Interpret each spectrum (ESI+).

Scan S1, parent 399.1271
strong (>30%): 399.1264 [C16H24NaO10+ (precursor)]
medium (5-30%): 71.0858 [C5H11+] 73.0287 [C3H5O2+] 89.0599 [C4H9O2+] 133.0857 [C6H13O3+] 205.0469 [C9H10NaO4+] 237.0739 [C10H14NaO5+]
weak (<5%): 147.0653 [C6H11O4+] 185.0418 [C6H10NaO5+] 236.0651 [C10H13NaO5+•]
Result: Tentative composition C16H24NaO10+. Retention 0.4 min.

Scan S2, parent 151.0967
strong (>30%): 89.0599 [C4H9O2+]
medium (5-30%): 106.0369 122.0194 128.0192
weak (<5%): 90.0631 151.0959 [C6H15O4+ (precursor)]
Result: C6H15O4+; most likely C6H14O4 as [M+H]+. No structure assigned. This scan alone may not settle the call. Retention 0.4 min.
Possible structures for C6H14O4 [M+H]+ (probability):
  Triethylene glycol, OCCOCCOCCO 0.42
  1-[2-(2-hydroxyethoxy)ethoxy]ethanol, CC(O)OCCOCCO 0.03
  none of these 0.55

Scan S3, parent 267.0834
strong (>30%): 73.0288 [C3H5O2+] 89.0598 [C4H9O2+] 136.0618 267.0832 [C11H16NaO6+ (precursor)]
medium (5-30%): 113.9635 121.0650 [C8H9O+] 133.0860 [C6H13O3+] 177.0545 [C10H9O3+] 194.1287 195.1125
Result: Tentative composition C11H16NaO6+. This scan alone may not settle the call. Retention 0.5 min.

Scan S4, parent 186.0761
strong (>30%): 84.9599 126.0551 [C6H8NO2+] 140.0706 [C7H10NO2+] 163.9404 186.0760 [C8H12NO4+ (precursor)]
medium (5-30%): 55.9349 81.0701 [C6H9+] 123.0804 128.9509 141.0548 [C7H9O3+]
Result: C8H12NO4+; most likely C8H11NO4 as [M+H]+. No structure assigned. Retention 0.5 min.
Possible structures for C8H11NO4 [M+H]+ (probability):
  Eglumegad, NC1(C(=O)O)CCC2C(C(=O)O)C21 0.12
  3-(2,6-dioxopiperidin-3-yl)propanoic acid, O=C(O)CCC1CCC(=O)NC1=O 0.05
  none of these 0.83

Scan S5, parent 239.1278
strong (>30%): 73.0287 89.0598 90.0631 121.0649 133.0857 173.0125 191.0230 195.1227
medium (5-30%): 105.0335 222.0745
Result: C13H19O4+; most likely C13H18O4 as [M+H]+. No structure assigned. Some main peaks are unassigned, so the spectrum may be mixed. Retention 0.5 min.

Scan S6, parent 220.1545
strong (>30%): 87.0442 [C4H7O2+] 99.0441 [C5H7O2+] 167.0705 173.0122 185.0810
medium (5-30%): 85.0285 [C4H5O2+] 90.9769 125.0598 [C7H9O2+] 139.0757 [C8H11O2+] 191.0225
Result: C10H22NO4+; most likely C10H18O4 as [M+NH4]+. No structure assigned. Retention 0.5 min.

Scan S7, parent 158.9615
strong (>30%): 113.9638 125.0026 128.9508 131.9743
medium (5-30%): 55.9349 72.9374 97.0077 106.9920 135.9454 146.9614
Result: Likely inorganic or metal-containing ion. Retention 0.5 min.

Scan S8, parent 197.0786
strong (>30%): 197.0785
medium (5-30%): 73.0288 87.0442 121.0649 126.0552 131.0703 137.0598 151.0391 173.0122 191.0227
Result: Tentative composition C8H14NaO4+. This scan alone may not settle the call. Retention 0.5 min.

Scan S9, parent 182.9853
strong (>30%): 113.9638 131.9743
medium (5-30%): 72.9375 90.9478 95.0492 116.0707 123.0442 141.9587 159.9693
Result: Likely inorganic or metal-containing ion. Retention 0.5 min.

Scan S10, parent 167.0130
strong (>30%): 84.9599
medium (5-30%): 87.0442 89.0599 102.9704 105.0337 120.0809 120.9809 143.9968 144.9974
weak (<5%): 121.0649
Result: Likely inorganic or metal-containing ion. Retention 0.5 min.

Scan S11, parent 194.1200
strong (>30%): 89.0599 121.0649 [C8H9O+] 135.0442 [C8H7O2+] 194.1178 [C11H16NO2+ (precursor)]
medium (5-30%): 58.0657 [C3H8N+] 87.0443 [C4H7O2+] 108.0808 [C7H10N+] 133.0860 138.0664 149.0123
Result: C11H16NO2+; most likely C11H15NO2 as [M+H]+. No structure assigned. Retention 0.5 min.

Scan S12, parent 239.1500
strong (>30%): 89.0599 [C4H9O2+] 105.0337 [C7H5O+] 133.0860 [C6H13O3+] 163.0755
medium (5-30%): 59.0497 [C3H7O+] 73.0288 [C3H5O2+] 149.0597 195.1230 [C8H19O5+] 222.0747 239.1489 [C10H23O6+ (precursor)]
Result: [M+H]+ of C10H22O6; probably pentaethylene glycol, OCCOCCOCCOCCOCCO or a near isomer. Class: Organooxygen compounds. Retention 0.5 min.
Possible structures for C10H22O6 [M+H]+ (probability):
  pentaethylene glycol, OCCOCCOCCOCCOCCO 0.45
  none of these 0.55

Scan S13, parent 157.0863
strong (>30%): 97.0649 [C6H9O+] 106.9921 111.0806 [C7H11O+] 125.0026 139.0755 [C8H11O2+]
medium (5-30%): 69.0703 [C5H9+] 97.0078 97.0285 [C5H5O2+] 115.0755 [C6H11O2+] 157.0859 [C8H13O3+ (precursor)]
Result: C8H13O3+; most likely C8H12O3 as [M+H]+. No structure assigned. Retention 0.5 min.
Possible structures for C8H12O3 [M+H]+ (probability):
  6-(2-oxopropyl)oxan-2-one, CC(=O)CC1CCCC(=O)O1 0.07
  5-butanoyloxolan-2-one, CCCC(=O)C1CCC(=O)O1 0.05
  3-(3-oxobutyl)oxolan-2-one, CC(=O)CCC1CCOC1=O 0.03
  none of these 0.85

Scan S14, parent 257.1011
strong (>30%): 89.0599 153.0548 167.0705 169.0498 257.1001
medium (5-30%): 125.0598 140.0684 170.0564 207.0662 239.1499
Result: Neutral losses: C5H8O4 to 125.0598. Ranked ion formulas (unconfirmed): C12H17O6+, score 0.88. The first would be C12H16O6 as [M+H]+. If C12H17O6+: fragment formulas: 207.0662 C11H11O4+, 169.0498 C8H9O4+, 167.0705 C9H11O3+, 153.0548 C8H9O3+, 125.0598 C7H9O2+, 89.0599 C4H9O2+. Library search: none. Retention 0.5 min.

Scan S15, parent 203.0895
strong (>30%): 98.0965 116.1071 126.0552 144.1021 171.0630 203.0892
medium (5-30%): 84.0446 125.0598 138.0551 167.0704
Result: Ion formula C7H16NaO5+; adduct and structure open. This scan alone may not settle the call. Some main peaks are unassigned, so the spectrum may be mixed. Retention 0.5 min.

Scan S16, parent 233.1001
strong (>30%): 215.0895 [C8H16NaO5+] 233.0999 [C8H18NaO6+ (precursor)]
medium (5-30%): 99.0440 [C5H7O2+] 171.9824 173.0809 [C8H13O4+] 216.0928
weak (<5%): 55.9350 95.0492 [C6H7O+] 181.0861 217.1077
Result: Tentative composition C8H18NaO6+. Retention 0.5 min.

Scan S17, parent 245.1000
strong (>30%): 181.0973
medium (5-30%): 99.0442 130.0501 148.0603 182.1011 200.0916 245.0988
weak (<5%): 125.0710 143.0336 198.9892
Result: Tentative composition C9H18NaO6+. This scan alone may not settle the call. Some main peaks are unassigned, so the spectrum may be mixed. Retention 0.5 min.

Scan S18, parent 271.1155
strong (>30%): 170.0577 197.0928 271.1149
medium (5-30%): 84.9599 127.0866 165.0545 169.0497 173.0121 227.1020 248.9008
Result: Tentative composition C11H20NaO6+. This scan alone may not settle the call. Retention 0.5 min.

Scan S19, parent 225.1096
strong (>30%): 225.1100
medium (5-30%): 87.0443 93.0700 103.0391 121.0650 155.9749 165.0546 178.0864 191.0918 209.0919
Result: Low-mass fragments fit 103.0391 C4H7O3+, 87.0443 C4H7O2+. No confident formula. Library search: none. Retention 0.6 min.

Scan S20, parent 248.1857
strong (>30%): 85.0650 [C5H9O+] 124.0870 161.0966 167.1068 [C10H15O2+] 173.0123
medium (5-30%): 99.0441 [C5H7O2+] 121.1014 [C9H13+] 125.0595 [C7H9O2+] 149.0961 [C10H13O+] 213.0752
Result: C12H26NO4+; most likely C12H22O4 as [M+NH4]+. No structure assigned. This scan alone may not settle the call. Retention 0.6 min.

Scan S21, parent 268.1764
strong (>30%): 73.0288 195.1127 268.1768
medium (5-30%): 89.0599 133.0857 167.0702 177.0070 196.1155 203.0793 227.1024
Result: Tentative composition C11H26NO6+. This scan alone may not settle the call. Retention 0.6 min.

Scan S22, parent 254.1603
strong (>30%): 87.0443 [C4H7O2+] 195.1135 254.1616 [C10H24NO6+ (precursor)]
medium (5-30%): 57.0705 [C4H9+] 121.0650 [C8H9O+] 185.0921 213.9233 219.1235 [C10H19O5+] 222.1137 237.0741
Result: Tentative composition C10H24NO6+. This scan alone may not settle the call. Retention 0.6 min.

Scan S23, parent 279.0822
strong (>30%): 149.0235 [C8H5O3+] 279.0843 [C12H16NaO6+ (precursor)]
medium (5-30%): 57.0705 [C4H9+] 81.0701 [C6H9+] 95.0857 [C7H11+] 99.0442 [C5H7O2+] 109.1014 [C8H13+] 123.0444 [C7H7O2+] 227.0924 [C11H15O5+] 233.0707
Result: Tentative composition C12H16NaO6+. This scan alone may not settle the call. Retention 0.6 min.
Possible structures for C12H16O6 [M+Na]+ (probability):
  phenylglucoside, OCC1OC(Oc2ccccc2)C(O)C(O)C1O 0.13
  none of these 0.87

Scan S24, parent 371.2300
strong (>30%): 89.0599 [C4H9O2+] 133.0859 [C6H13O3+]
medium (5-30%): 73.0288 [C3H5O2+] 87.0442 [C4H7O2+] 91.0577 140.0681 177.1126 [C8H17O4+] 197.0788 205.0475 327.2022 [C14H31O8+]
Result: Tentatively Octaethylene glycol, OCCOCCOCCOCCOCCOCCOCCOCCO (C16H34O9, [M+H]+). Retention 0.6 min.
Possible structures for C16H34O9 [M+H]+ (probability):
  Octaethylene glycol, OCCOCCOCCOCCOCCOCCOCCOCCO 0.63
  none of these 0.37

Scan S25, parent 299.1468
strong (>30%): 87.0443 [C4H7O2+] 89.0599 [C4H9O2+] 133.0860 [C6H13O3+] 283.1752 299.1464 [C13H24NaO6+ (precursor)]
medium (5-30%): 177.1127 [C8H17O4+]
weak (<5%): 81.0702 [C6H9+]
Result: Tentative composition C13H24NaO6+. This scan alone may not settle the call. Retention 0.6 min.

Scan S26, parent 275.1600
strong (>30%): 84.0810 [C5H10N+] 158.1178 [C8H16NO2+] 215.0895 275.1605 [C12H23N2O5+ (precursor)]
medium (5-30%): 101.0234 [C4H5O3+] 129.1020 [C6H13N2O+] 175.1443 [C8H19N2O2+] 211.1080 [C10H15N2O3+] 216.0930 232.9279
Result: C12H23N2O5+; most likely C12H22N2O5 as [M+H]+. No structure assigned. Class: Carboxylic acids and derivatives. Retention 0.6 min.

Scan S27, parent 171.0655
strong (>30%): 72.0448 81.0702 [C6H9+] 89.0711 125.0598 [C7H9O2+] 130.9665 148.9772
medium (5-30%): 79.0545 [C6H7+] 95.0493 [C6H7O+] 97.0649 [C6H9O+] 111.0442 [C6H7O2+]
Result: C8H11O4+; most likely C8H10O4 as [M+H]+. No structure assigned. Retention 0.6 min.

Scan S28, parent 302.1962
strong (>30%): 202.1076 [C9H16NO4+] 302.1954 [C15H28NO5+ (precursor)]
medium (5-30%): 85.0648 [C5H9O+] 89.0233 [C3H5O3+] 145.0499 [C6H9O4+] 162.0762 [C6H12NO4+] 169.0499
weak (<5%): 57.0704 [C4H9+] 97.0646 [C6H9O+] 123.1167 [C9H15+]
Result: Tentatively CC1(C)CC(OC(=O)CCC(=O)O)CC(C)(C)N1CCO (C15H27NO5, [M+H]+). This scan alone may not settle the call. Retention 0.6 min.
Possible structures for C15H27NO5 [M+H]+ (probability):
  CC1(C)CC(OC(=O)CCC(=O)O)CC(C)(C)N1CCO 0.66
  none of these 0.34

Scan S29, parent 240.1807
strong (>30%): 89.0598 [C4H9O2+] 133.0860 195.1228 [C8H19O5+]
medium (5-30%): 105.0336 107.0704 [C4H11O3+ from *OCCOCCO] 163.0754 177.1122 [C8H17O4+] 196.1262
weak (<5%): 151.0966 [C6H15O4+ from *OCCOCCOCCO]
Result: [M+NH4]+ of C10H22O5, probably 3,6,9,12-Tetraoxatetradecan-1-ol, CCOCCOCCOCCOCCO. Class: Organooxygen compounds. Retention 0.6 min.
Possible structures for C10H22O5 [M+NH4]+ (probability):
  3,6,9,12-Tetraoxatetradecan-1-ol, CCOCCOCCOCCOCCO 0.73
  none of these 0.27

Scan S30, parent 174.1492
strong (>30%): 74.0604 [C3H8NO+] 87.0443 [C4H7O2+] 174.1491 [C9H20NO2+ (precursor)]
medium (5-30%): 97.0649 [C6H9O+] 99.0442 111.0806 [C7H11O+] 115.0755 [C6H11O2+] 122.0194 139.0755 150.0144
Result: Tentatively CC1(C)CC(O)CC(C)(C)N1O (C9H19NO2, [M+H]+). Retention 0.6 min.
Possible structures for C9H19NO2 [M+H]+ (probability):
  CC1(C)CC(O)CC(C)(C)N1O 0.54
  3,3,7,7-tetramethyloxazepan-5-ol, CC1(C)CC(O)CC(C)(C)ON1 0.03
  none of these 0.43

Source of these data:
Source: Homo sapiens
Mass spectrometer: Q Exactive
Time: day 14
Method: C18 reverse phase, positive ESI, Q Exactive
Material: feces
Extract: ethanol-water (9:1)
MassIVE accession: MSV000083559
